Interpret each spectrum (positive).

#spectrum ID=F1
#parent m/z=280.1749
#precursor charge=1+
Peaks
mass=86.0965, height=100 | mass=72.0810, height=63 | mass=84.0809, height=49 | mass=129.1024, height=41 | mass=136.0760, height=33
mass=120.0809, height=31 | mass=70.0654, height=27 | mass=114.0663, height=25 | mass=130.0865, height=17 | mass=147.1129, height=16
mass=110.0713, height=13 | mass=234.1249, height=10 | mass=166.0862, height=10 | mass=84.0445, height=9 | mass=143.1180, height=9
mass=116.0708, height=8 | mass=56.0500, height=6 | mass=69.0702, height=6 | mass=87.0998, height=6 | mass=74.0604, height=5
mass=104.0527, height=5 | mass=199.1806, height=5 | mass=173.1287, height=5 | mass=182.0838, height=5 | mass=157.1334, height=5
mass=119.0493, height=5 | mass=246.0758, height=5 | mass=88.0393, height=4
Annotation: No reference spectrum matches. Tentative formulas, best first: C12H26NO6+ 0.40. Small ions: 120.0809 C8H10N+, 116.0708 C5H10NO2+, 86.0965 C5H12N+, 84.0809 C5H10N+, 84.0445 C4H6NO+, 74.0604 C3H8NO+, 72.0810 C4H10N+, 70.0654 C4H8N+, 69.0702 C5H9+, 56.0500 C3H6N+. Retention time: 1.5 min.

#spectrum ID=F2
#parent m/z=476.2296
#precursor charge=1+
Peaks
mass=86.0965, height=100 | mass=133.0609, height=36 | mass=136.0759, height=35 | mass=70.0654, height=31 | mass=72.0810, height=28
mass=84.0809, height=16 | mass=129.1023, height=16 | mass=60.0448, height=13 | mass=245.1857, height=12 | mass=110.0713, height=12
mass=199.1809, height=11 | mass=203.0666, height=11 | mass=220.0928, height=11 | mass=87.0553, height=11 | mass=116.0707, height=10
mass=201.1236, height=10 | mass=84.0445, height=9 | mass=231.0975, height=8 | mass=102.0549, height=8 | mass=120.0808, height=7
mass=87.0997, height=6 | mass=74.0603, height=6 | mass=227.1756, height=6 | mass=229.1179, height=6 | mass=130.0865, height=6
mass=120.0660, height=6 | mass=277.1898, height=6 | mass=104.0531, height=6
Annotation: Ion formula probably C25H34NO8+. This spectrum alone may not be enough to confirm it. Retention time: 1.6 min.
Peak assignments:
  136.0759 C8H10NO+
  130.0865 C6H12NO2+
  120.0808 C8H10N+
  120.0660 C4H10NO3+
  116.0707 C5H10NO2+
  102.0549 C4H8NO2+
  86.0965 C5H12N+
  84.0809 C5H10N+
  84.0445 C4H6NO+
  74.0603 C3H8NO+
  72.0810 C4H10N+
  70.0654 C4H8N+
  60.0448 C2H6NO+

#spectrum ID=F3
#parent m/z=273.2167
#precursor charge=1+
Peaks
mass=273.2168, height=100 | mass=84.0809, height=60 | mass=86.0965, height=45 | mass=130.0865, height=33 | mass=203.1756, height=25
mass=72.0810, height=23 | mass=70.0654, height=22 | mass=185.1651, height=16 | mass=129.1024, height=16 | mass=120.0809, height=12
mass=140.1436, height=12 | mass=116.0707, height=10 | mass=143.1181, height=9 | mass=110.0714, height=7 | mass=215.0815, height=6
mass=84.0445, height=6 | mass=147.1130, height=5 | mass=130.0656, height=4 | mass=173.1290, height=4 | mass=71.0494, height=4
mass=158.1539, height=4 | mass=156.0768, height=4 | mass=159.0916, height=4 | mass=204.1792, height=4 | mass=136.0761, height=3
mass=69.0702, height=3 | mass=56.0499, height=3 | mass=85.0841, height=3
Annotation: Ion C14H29N2O3+, likely [M+H]+ of C14H28N2O3; structure open. Retention time: 1.6 min.
Peak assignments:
  273.2168 C14H29N2O3+ (precursor)
  203.1756 C10H23N2O2+
  185.1651 C10H21N2O+
  173.1290 C8H17N2O2+
  158.1539 C9H20NO+
  147.1130 C6H15N2O2+
  143.1181 C7H15N2O+
  140.1436 C9H18N+
  136.0761 C8H10NO+
  130.0865 C6H12NO2+
  130.0656 C9H8N+
  129.1024 C6H13N2O+
  120.0809 C8H10N+
  116.0707 C5H10NO2+
  86.0965 C5H12N+
  84.0809 C5H10N+
  84.0445 C4H6NO+
  72.0810 C4H10N+
  71.0494 C4H7O+
  70.0654 C4H8N+
  69.0702 C5H9+
  56.0499 C3H6N+

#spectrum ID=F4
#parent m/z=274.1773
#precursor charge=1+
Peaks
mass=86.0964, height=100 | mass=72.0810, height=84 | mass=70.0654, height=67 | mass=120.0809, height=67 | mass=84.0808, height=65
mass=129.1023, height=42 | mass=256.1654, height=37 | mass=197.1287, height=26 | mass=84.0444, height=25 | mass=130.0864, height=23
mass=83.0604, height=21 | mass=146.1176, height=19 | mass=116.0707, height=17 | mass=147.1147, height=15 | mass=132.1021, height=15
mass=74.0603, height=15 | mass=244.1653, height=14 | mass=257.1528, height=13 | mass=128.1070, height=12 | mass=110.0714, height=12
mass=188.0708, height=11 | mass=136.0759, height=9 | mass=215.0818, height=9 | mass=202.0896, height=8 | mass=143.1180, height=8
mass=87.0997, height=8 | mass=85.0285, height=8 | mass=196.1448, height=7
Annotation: Ion C12H24N3O4+, likely [M+H]+ of C12H23N3O4; structure open. A better scan would help confirm this. Retention time: 1.8 min.
Peak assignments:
  256.1654 C12H22N3O3+
  244.1653 C11H22N3O3+
  197.1287 C10H17N2O2+
  196.1448 C10H18N3O+
  146.1176 C7H16NO2+
  143.1180 C7H15N2O+
  136.0759 C8H10NO+
  132.1021 C6H14NO2+
  130.0864 C6H12NO2+
  129.1023 C6H13N2O+
  128.1070 C7H14NO+
  120.0809 C8H10N+
  116.0707 C5H10NO2+
  110.0714 C5H8N3+
  86.0964 C5H12N+
  85.0285 C4H5O2+
  84.0808 C5H10N+
  84.0444 C4H6NO+
  83.0604 C4H7N2+
  74.0603 C3H8NO+
  72.0810 C4H10N+
  70.0654 C4H8N+

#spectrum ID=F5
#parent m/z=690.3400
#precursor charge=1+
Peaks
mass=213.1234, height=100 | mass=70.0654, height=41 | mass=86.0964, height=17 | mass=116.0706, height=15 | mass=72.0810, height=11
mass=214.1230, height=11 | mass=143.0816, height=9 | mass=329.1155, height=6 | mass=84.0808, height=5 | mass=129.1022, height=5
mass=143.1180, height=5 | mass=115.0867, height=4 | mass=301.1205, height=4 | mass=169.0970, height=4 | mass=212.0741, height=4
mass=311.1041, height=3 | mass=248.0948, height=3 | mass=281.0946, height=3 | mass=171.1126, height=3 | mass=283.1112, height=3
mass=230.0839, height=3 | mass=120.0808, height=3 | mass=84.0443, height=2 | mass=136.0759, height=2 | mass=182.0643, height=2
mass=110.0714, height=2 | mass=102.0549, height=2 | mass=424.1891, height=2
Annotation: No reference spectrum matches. Formula: undetermined. Small ions: 116.0706 C5H10NO2+, 86.0964 C5H12N+, 72.0810 C4H10N+, 70.0654 C4H8N+. Retention time: 2.1 min.

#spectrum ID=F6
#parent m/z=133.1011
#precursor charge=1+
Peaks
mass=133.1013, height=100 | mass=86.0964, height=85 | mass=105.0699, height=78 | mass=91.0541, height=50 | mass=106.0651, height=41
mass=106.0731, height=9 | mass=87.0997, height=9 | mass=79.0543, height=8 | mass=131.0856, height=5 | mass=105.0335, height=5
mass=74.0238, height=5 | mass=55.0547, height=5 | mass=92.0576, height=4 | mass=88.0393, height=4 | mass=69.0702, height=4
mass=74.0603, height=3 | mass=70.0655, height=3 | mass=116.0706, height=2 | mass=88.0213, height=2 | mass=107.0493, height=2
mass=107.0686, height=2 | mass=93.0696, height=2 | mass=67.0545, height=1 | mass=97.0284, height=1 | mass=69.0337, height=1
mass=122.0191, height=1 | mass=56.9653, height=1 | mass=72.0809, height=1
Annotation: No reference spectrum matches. Formula: undetermined. Neutral losses: C2H4 to 105.0699, C3H6 to 91.0541. Small ions: 131.0856 C10H11+, 105.0699 C8H9+, 91.0541 C7H7+, 79.0543 C6H7+, 55.0547 C4H7+. Retention time: 2.2 min.

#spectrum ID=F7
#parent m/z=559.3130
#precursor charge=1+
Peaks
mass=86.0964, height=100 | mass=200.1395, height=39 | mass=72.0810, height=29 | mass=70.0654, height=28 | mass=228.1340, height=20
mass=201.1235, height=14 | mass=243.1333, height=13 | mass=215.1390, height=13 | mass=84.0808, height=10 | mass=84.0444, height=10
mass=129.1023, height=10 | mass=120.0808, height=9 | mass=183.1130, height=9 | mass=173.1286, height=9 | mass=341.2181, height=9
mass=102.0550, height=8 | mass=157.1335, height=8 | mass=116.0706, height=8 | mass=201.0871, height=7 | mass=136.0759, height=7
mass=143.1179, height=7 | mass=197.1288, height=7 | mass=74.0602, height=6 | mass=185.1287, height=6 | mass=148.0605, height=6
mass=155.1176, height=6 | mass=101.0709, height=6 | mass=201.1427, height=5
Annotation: Ion C24H43N6O9+, likely [M+H]+ of C24H42N6O9; structure open. A better scan would help confirm this. Retention time: 2.3 min.
Peak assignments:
  228.1340 C10H18N3O3+
  215.1390 C10H19N2O3+
  201.1235 C9H17N2O3+
  200.1395 C9H18N3O2+
  197.1288 C10H17N2O2+
  185.1287 C9H17N2O2+
  183.1130 C9H15N2O2+
  173.1286 C8H17N2O2+
  157.1335 C8H17N2O+
  155.1176 C8H15N2O+
  148.0605 C5H10NO4+
  143.1179 C7H15N2O+
  136.0759 C8H10NO+
  129.1023 C6H13N2O+
  120.0808 C8H10N+
  116.0706 C5H10NO2+
  102.0550 C4H8NO2+
  101.0709 C4H9N2O+
  86.0964 C5H12N+
  84.0808 C5H10N+
  84.0444 C4H6NO+
  74.0602 C3H8NO+
  72.0810 C4H10N+
  70.0654 C4H8N+

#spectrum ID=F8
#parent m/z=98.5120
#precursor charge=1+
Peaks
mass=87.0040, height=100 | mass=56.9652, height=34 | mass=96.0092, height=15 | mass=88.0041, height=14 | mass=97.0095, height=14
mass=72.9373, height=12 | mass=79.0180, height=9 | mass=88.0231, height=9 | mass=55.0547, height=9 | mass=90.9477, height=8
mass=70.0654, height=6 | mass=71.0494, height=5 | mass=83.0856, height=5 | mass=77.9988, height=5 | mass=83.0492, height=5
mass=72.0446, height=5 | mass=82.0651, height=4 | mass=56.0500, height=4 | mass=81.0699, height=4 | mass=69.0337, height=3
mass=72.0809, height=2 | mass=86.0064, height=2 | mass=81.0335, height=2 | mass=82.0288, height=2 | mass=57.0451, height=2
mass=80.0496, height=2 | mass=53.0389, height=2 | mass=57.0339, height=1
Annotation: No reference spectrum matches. Formula: undetermined. Retention time: 2.5 min.

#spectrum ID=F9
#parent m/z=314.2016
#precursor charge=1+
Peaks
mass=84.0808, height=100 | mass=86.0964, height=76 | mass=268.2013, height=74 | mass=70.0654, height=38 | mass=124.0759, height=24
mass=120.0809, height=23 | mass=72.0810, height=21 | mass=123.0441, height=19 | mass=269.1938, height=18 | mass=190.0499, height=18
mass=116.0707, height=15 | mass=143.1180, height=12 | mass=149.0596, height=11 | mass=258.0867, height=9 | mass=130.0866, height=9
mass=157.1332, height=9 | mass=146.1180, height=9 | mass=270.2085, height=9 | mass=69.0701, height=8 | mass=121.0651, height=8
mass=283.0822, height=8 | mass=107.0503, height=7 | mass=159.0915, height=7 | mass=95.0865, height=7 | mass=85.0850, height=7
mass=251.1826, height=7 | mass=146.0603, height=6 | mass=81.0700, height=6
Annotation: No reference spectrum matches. Formula: undetermined. Small ions: 120.0809 C8H10N+, 107.0503 C7H7O+, 95.0865 C7H11+, 86.0964 C5H12N+, 84.0808 C5H10N+, 81.0700 C6H9+, 72.0810 C4H10N+, 70.0654 C4H8N+, 69.0701 C5H9+. Retention time: 2.7 min.

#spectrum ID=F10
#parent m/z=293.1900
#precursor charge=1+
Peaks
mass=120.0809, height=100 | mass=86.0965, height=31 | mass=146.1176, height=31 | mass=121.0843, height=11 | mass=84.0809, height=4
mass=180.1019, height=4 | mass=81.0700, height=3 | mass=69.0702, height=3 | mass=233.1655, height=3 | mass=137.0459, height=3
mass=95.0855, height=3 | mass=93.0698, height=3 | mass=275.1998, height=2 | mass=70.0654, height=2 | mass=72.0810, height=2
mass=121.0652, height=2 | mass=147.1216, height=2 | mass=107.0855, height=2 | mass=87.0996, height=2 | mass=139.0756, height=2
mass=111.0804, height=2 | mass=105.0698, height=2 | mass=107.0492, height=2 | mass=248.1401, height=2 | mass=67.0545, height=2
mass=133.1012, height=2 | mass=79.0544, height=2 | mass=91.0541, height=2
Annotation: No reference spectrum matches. Formula: undetermined. Small ions: 86.0965 C5H12N+. Retention time: 2.9 min.

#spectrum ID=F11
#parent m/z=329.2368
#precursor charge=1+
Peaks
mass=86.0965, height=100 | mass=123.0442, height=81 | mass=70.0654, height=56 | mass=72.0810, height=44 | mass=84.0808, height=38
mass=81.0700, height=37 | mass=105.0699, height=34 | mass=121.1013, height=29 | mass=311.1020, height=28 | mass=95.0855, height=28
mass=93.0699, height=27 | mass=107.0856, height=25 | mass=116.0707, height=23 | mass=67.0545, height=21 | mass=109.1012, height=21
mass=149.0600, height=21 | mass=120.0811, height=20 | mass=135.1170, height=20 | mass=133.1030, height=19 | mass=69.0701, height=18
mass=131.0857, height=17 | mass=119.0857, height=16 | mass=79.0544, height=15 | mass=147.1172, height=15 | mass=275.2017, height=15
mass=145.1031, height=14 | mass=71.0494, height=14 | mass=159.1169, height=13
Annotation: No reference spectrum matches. Formula: undetermined. Small ions: 135.1170 C10H15+, 120.0811 C8H10N+, 119.0857 C9H11+, 116.0707 C5H10NO2+, 109.1012 C8H13+, 107.0856 C8H11+, 105.0699 C8H9+, 95.0855 C7H11+, 93.0699 C7H9+, 86.0965 C5H12N+, 84.0808 C5H10N+, 81.0700 C6H9+, 79.0544 C6H7+, 72.0810 C4H10N+, 70.0654 C4H8N+, 69.0701 C5H9+, 67.0545 C5H7+. Retention time: 2.9 min.

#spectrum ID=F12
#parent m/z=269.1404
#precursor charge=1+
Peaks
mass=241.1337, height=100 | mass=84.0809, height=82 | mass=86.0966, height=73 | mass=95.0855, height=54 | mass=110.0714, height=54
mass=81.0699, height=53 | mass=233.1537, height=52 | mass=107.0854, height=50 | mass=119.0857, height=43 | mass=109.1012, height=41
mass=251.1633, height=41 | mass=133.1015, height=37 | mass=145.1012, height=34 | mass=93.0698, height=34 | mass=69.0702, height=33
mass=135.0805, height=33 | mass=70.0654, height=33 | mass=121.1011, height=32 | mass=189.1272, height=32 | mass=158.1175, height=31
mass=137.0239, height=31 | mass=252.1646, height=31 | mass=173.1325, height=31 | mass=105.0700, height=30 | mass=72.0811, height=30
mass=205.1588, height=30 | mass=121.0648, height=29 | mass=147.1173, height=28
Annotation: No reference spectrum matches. Tentative formulas, best first: C15H17N4O+ 0.61. If right, neutral C15H16N4O, [M+H]+. Assuming C15H17N4O+: main product ions: 173.1325 C13H17+, 147.1173 C11H15+, 145.1012 C11H13+, 135.0805 C9H11O+, 133.1015 C10H13+, 121.0648 C8H9O+, 119.0857 C9H11+, 110.0714 C5H8N3+, 109.1012 C8H13+, 107.0854 C8H11+, 105.0700 C8H9+, 95.0855 C7H11+, 93.0698 C7H9+, 86.0966 C5H12N+, 84.0809 C5H10N+, 81.0699 C6H9+, 72.0811 C4H10N+, 70.0654 C4H8N+, 69.0702 C5H9+. Retention time: 2.9 min.

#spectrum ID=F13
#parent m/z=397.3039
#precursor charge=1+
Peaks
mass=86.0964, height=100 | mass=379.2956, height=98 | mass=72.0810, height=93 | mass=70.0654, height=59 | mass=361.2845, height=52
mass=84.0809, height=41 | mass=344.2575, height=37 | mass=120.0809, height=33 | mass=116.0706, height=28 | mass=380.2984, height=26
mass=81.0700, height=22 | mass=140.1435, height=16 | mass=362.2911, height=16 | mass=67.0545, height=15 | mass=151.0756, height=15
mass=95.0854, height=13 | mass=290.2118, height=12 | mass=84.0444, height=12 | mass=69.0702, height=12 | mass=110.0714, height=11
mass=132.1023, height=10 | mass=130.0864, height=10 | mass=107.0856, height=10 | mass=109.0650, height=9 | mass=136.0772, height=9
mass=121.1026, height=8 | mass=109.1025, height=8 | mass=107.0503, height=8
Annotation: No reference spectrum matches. Tentative formulas, best first: C22H41N2O4+ 0.84. If right, neutral C22H40N2O4, [M+H]+. Assuming C22H41N2O4+: peaks explained: 379.2956 C22H39N2O3+, 361.2845 C22H37N2O2+, 344.2575 C22H34NO2+, 151.0756 C9H11O2+, 140.1435 C9H18N+, 132.1023 C6H14NO2+, 130.0864 C6H12NO2+, 120.0809 C8H10N+, 116.0706 C5H10NO2+, 109.1025 C8H13+, 109.0650 C7H9O+, 107.0856 C8H11+, 107.0503 C7H7O+, 95.0854 C7H11+, 86.0964 C5H12N+, 84.0809 C5H10N+, 84.0444 C4H6NO+, 81.0700 C6H9+, 72.0810 C4H10N+, 70.0654 C4H8N+, 69.0702 C5H9+, 67.0545 C5H7+. Neutral losses: H2O to 379.2956, 2 H2O to 361.2845. Retention time: 3.0 min.

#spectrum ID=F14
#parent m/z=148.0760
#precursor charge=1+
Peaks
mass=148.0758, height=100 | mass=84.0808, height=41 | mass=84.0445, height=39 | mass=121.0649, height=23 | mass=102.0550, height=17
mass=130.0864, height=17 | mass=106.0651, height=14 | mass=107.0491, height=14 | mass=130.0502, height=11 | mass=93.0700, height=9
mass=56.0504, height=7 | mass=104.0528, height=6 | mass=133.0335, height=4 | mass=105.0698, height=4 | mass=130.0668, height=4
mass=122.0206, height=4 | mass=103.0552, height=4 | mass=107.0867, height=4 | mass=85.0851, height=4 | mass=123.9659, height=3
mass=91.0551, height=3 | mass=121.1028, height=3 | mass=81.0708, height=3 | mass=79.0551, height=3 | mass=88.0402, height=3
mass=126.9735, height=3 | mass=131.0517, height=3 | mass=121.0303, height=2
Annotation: Composition C9H10NO+; not identified further. Retention time: 3.2 min.
Peak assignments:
  148.0758 C9H10NO+ (precursor)
  121.0649 C8H9O+
  107.0491 C7H7O+
  106.0651 C7H8N+
  105.0698 C8H9+
  103.0552 C8H7+
  93.0700 C7H9+
  91.0551 C7H7+
  84.0445 C4H6NO+
  81.0708 C6H9+
  79.0551 C6H7+
  56.0504 C3H6N+

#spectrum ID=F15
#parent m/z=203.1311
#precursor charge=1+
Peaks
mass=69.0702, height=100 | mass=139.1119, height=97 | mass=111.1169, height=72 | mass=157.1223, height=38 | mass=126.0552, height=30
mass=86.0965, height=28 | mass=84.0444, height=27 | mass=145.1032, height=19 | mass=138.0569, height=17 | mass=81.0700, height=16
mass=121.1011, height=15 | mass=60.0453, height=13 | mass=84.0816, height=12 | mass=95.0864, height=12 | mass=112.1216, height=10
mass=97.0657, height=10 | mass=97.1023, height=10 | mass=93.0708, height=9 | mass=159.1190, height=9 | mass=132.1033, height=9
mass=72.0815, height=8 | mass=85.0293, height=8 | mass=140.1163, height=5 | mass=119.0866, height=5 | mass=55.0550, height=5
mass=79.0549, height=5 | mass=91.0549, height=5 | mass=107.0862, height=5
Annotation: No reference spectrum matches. Formula: undetermined. Small ions: 111.1169 C8H15+, 97.1023 C7H13+, 95.0864 C7H11+, 86.0965 C5H12N+, 84.0816 C5H10N+, 81.0700 C6H9+, 72.0815 C4H10N+, 69.0702 C5H9+. Retention time: 3.2 min.

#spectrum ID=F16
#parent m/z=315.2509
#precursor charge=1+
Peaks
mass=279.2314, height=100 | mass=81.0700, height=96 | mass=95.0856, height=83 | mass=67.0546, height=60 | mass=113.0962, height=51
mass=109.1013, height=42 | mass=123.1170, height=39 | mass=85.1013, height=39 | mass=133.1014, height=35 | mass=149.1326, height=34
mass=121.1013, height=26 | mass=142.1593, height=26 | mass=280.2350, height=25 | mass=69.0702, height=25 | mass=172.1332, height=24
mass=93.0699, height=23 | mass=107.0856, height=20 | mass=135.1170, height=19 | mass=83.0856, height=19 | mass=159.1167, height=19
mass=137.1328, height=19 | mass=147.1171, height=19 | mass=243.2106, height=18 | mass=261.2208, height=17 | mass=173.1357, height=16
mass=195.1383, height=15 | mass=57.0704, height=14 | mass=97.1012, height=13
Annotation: Ion C18H35O4+, likely [M+H]+ of C18H34O4; structure open. Retention time: 4.0 min.
Peak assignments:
  279.2314 C18H31O2+
  261.2208 C18H29O+
  243.2106 C18H27+
  159.1167 C12H15+
  149.1326 C11H17+
  147.1171 C11H15+
  137.1328 C10H17+
  135.1170 C10H15+
  133.1014 C10H13+
  123.1170 C9H15+
  113.0962 C7H13O+
  109.1013 C8H13+
  107.0856 C8H11+
  97.1012 C7H13+
  95.0856 C7H11+
  93.0699 C7H9+
  85.1013 C6H13+
  83.0856 C6H11+
  81.0700 C6H9+
  69.0702 C5H9+
  67.0546 C5H7+
  57.0704 C4H9+

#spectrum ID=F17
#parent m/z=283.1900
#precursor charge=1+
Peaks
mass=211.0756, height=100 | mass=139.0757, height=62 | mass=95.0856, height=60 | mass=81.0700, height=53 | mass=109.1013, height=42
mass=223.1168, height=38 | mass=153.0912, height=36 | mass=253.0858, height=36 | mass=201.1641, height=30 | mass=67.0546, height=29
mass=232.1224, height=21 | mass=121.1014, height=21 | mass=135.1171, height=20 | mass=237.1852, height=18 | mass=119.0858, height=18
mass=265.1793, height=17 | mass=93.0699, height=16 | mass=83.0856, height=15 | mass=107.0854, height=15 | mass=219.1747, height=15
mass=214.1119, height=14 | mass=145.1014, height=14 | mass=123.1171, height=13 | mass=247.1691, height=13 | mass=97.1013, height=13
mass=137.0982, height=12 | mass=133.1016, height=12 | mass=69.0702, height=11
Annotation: Composition C16H27O4+; not identified further. Retention time: 4.1 min.
Peak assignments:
  265.1793 C16H25O3+
  247.1691 C16H23O2+
  237.1852 C15H25O2+
  219.1747 C15H23O+
  201.1641 C15H21+
  153.0912 C9H13O2+
  145.1014 C11H13+
  139.0757 C8H11O2+
  135.1171 C10H15+
  133.1016 C10H13+
  123.1171 C9H15+
  119.0858 C9H11+
  109.1013 C8H13+
  107.0854 C8H11+
  97.1013 C7H13+
  95.0856 C7H11+
  93.0699 C7H9+
  83.0856 C6H11+
  81.0700 C6H9+
  69.0702 C5H9+
  67.0546 C5H7+

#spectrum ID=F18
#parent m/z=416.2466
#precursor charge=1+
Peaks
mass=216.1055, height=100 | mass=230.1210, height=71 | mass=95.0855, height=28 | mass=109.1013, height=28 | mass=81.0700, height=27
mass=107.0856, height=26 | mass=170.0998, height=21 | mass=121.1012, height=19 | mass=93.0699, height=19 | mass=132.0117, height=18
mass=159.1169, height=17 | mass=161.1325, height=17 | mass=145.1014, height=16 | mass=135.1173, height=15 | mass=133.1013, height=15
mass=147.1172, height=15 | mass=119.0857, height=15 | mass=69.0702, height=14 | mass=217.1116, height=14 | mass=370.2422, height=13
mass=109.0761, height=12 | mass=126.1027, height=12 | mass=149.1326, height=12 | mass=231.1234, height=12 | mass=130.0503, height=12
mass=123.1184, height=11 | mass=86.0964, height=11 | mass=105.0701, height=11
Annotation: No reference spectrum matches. Tentative formulas, best first: C21H38NO5S+ 0.70. If right, neutral C21H37NO5S, [M+H]+. Assuming C21H38NO5S+: assigned ions: 370.2422 C20H36NO3S+, 230.1210 C11H20NO2S+, 216.1055 C10H18NO2S+, 170.0998 C9H16NS+, 161.1325 C12H17+, 159.1169 C12H15+, 149.1326 C11H17+, 147.1172 C11H15+, 145.1014 C11H13+, 135.1173 C10H15+, 133.1013 C10H13+, 132.0117 C4H6NO2S+, 130.0503 C5H8NO3+, 119.0857 C9H11+, 109.1013 C8H13+, 107.0856 C8H11+, 105.0701 C8H9+, 95.0855 C7H11+, 93.0699 C7H9+, 86.0964 C5H12N+, 81.0700 C6H9+, 69.0702 C5H9+. Neutral losses: CH2O2 to 370.2422. Retention time: 4.1 min.

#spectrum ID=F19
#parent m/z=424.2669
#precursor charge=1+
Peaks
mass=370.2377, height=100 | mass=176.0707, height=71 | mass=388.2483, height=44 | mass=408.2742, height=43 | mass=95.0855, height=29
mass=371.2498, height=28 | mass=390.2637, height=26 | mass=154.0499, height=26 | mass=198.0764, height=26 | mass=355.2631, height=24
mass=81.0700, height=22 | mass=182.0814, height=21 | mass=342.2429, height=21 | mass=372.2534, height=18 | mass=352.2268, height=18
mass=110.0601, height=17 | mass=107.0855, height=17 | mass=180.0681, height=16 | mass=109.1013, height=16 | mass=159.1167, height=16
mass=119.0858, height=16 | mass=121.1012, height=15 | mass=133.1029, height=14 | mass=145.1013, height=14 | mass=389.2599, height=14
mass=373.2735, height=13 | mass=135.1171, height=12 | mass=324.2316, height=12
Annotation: Ion formula probably C23H38NO6+. Retention time: 4.2 min.
Peak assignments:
  388.2483 C23H34NO4+
  370.2377 C23H32NO3+
  352.2268 C23H30NO2+
  342.2429 C22H32NO2+
  324.2316 C22H30NO+
  198.0764 C9H12NO4+
  182.0814 C9H12NO3+
  176.0707 C10H10NO2+
  159.1167 C12H15+
  154.0499 C7H8NO3+
  145.1013 C11H13+
  135.1171 C10H15+
  119.0858 C9H11+
  110.0601 C6H8NO+
  109.1013 C8H13+
  107.0855 C8H11+
  95.0855 C7H11+
  81.0700 C6H9+

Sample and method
Organism or sample type: Mus musculus
Mass spectrometer: Q-Exactive
Preparation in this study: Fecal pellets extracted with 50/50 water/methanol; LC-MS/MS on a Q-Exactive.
Sample metadata: material: feces; cage: 8; genotype: LDLR knockout; time: collection 1; setting: On counter; extract: 50/50 water/methanol; latitude and longitude as deposited: 32.84 N, 117.26 W; medium: high-fat diet; dose: 6 weeks; treatment: room air control
Dataset: Mouse Fecal Metabolites
Tags: Mouse, Fecal, Feces
